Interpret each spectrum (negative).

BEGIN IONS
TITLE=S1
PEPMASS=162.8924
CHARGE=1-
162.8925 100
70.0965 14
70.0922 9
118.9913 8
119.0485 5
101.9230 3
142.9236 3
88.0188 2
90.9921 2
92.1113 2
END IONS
Reads as inorganic or metal-containing ion. A better scan would help confirm this. RT = 26.0 min Collision energy 21.5.

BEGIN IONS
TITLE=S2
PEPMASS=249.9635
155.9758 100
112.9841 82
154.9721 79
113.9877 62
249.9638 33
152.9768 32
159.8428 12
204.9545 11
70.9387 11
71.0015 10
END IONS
Reads as inorganic or metal-containing ion. RT = 26.0 min Collision energy 21.5.

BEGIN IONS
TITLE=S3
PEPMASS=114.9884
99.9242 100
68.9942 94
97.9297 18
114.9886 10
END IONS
Reads as inorganic or metal-containing ion. A better scan would help confirm this. The spectrum may be mixed. RT = 26.0 min Collision energy 21.5.

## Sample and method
Organism: Solanum lycopersicum
Acquired on: Thermo Q Exactive Plus Orbitrap
Method: C30 reversed phase, negative mode
Strain: Moneymaker
Extract: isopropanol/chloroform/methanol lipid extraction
Material: roots
Treatment: control (no waterlogging)
Sample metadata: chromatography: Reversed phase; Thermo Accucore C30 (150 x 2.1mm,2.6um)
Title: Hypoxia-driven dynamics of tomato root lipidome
